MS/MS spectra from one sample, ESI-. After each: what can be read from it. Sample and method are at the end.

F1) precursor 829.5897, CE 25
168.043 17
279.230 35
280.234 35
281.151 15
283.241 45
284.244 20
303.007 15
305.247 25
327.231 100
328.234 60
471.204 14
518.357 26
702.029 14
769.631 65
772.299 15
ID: Tentatively the lipid PE O-44:8 (C49H84NO7P, [M-H]-). What was isolated is the M+1 isotope of that ion. (p = 0.78). It comes off at 712 s.

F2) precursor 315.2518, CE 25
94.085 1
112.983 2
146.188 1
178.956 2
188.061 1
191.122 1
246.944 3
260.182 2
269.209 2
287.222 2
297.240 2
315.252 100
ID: Ion formula C18H35O4-; adduct and structure open. A better scan would help confirm this. It comes off at 720 s.

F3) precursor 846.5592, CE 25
78.957 2
168.041 4
224.066 1
267.230 1
281.247 83 C18H33O2-
283.263 7 C18H35O2-
287.273 2
295.262 18 C19H35O2-
297.278 27 C19H37O2-
331.262 100 C22H35O2-
446.301 4
464.312 13
522.352 5
778.571 41 C45H81NO7P- (loss of CHNaO2)
784.636 1
785.642 10
786.599 50
ID: Likely the lipid PE O-40:5 (C45H82NO7P, [M-H+HCOONa]-). This ion alone may not settle the call. (p = 0.86) The spectrum may be mixed. It comes off at 713 s.

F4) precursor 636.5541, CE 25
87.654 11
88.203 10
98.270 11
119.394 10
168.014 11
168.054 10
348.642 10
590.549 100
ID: Ion formula C39H74NO5-; adduct and structure open. It comes off at 709 s.

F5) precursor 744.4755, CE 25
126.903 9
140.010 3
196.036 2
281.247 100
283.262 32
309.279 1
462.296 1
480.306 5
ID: Formula candidates: C39H71NO10P-, score 0.44. The spectrum may be mixed. It comes off at 702 s.

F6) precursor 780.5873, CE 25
279.231 2
287.273 2
331.262 100 C22H35O2-
448.317 4
466.328 12 C23H49NO6P-
780.586 31 C45H83NO7P- precursor
ID: Likely the lipid PE O-40:4 (C45H84NO7P, [M-H]-). (p = 0.81). It comes off at 725 s.

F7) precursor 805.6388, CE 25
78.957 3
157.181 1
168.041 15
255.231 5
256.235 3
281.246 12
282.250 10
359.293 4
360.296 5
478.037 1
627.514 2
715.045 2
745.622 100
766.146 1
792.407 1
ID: Ion formula C44H90N2O8P-; adduct and structure open. It comes off at 705 s.

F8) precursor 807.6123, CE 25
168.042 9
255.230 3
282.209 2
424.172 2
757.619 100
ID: Tentative composition C44H89ClN2O6P-. This ion alone may not settle the call. It comes off at 715 s.

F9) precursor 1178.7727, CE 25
101.023 64 C4H5O3-
161.044 42 C6H9O5-
174.955 51
179.054 65 C6H11O6-
221.063 45
649.106 51
689.973 61
714.903 45
1132.768 100 C60H110NO18- (loss of CH2O2)
ID: Tentative composition C61H112NO20-. (p = 0.58). It comes off at 725 s.

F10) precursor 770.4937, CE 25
126.903 9
140.010 3
196.036 2
279.231 100 C18H31O2-
281.246 1
283.262 4 C18H35O2-
307.262 12 C20H35O2-
309.278 3
311.293 40 C20H39O2-
490.328 1
508.338 4 C25H51NO7P-
ID: Tentative composition C41H73NO10P-. (p = 0.56) The spectrum may be mixed. It comes off at 712 s.

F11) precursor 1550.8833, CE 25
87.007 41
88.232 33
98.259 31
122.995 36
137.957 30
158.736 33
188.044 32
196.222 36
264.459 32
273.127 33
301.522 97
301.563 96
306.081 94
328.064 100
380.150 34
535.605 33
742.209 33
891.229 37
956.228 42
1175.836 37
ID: Tentative composition C74H133N3NaO29-. This ion alone may not settle the call. Much of the strong signal is not assigned to this ion. It comes off at 708 s.

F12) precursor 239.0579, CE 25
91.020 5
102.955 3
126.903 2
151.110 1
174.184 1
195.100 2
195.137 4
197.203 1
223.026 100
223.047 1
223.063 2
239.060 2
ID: Formula candidates: C11H12ClN2O2-, score 0.52; C8H15O6S-, score 0.13. Top candidate: [M-H]- of C11H13ClN2O2. It comes off at 701 s.

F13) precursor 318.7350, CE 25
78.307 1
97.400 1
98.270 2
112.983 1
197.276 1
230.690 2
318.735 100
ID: Likely inorganic or metal-containing ion. A better scan would help confirm this. (p = 0.78). It comes off at 726 s.

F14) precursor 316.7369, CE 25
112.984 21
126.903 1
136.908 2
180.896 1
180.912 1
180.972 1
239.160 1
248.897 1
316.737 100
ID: Likely inorganic or metal-containing ion. (p = 0.80) The spectrum may be mixed. It comes off at 719 s.

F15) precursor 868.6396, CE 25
144.890 2
185.933 2
279.232 2
303.231 100 C20H31O2-
303.270 5
522.385 11
615.960 3
808.618 50 C47H87NO7P- (loss of C2H4O2)
ID: Likely the lipid PC O-40:4 (C48H90NO7P, [M+HCOO]-). (p = 0.71). It comes off at 723 s.

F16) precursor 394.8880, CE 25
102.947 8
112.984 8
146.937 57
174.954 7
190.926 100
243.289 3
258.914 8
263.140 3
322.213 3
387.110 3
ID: Likely inorganic or metal-containing ion. (p = 0.80). It comes off at 726 s.

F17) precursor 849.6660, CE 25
78.957 5
122.983 2
168.041 22 C4H11NO4P-
282.251 1
781.585 1
789.644 100 C44H90N2O7P- (loss of C2H4O2)
ID: Likely the lipid SM 40:0;O3 (C45H93N2O7P, [M+HCOO]-). (p = 0.88). It comes off at 713 s.

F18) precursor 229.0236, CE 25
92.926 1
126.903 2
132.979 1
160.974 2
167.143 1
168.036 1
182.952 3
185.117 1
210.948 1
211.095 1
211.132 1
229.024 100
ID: Likely inorganic or metal-containing ion. (p = 0.80). It comes off at 721 s.

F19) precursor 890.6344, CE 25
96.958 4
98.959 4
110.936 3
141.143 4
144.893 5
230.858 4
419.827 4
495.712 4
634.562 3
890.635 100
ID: Tentative composition C48H92NO11S-. A better scan would help confirm this. It comes off at 719 s.

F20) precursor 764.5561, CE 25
196.037 2
241.149 1
255.232 3
259.242 7 C19H31-
281.246 4 C18H33O2-
303.231 100 C20H31O2-
317.247 3
329.246 2
460.318 5
461.497 2
478.330 13
676.041 2
764.553 20 C44H79NO7P- precursor
ID: Tentative composition C44H79NO7P-. It comes off at 701 s.

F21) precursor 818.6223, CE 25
81.105 3
168.042 7 C4H11NO4P-
183.166 3
255.232 3
281.247 100 C18H33O2-
283.264 3
333.052 2
334.767 2
494.358 10 C25H53NO6P-
757.621 6
758.610 94
ID: Tentatively the lipid PC O-36:1 (C44H88NO7P, [M+HCOO]-). (p = 0.60). It comes off at 725 s.

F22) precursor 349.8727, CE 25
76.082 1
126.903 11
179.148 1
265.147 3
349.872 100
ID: Likely inorganic or metal-containing ion. A better scan would help confirm this. (p = 0.78). It comes off at 726 s.

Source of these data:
Acquired on: Thermo Q Exactive Plus Orbitrap
Run type: pooled QC
Method: negative mode, reversed phase C18
Sample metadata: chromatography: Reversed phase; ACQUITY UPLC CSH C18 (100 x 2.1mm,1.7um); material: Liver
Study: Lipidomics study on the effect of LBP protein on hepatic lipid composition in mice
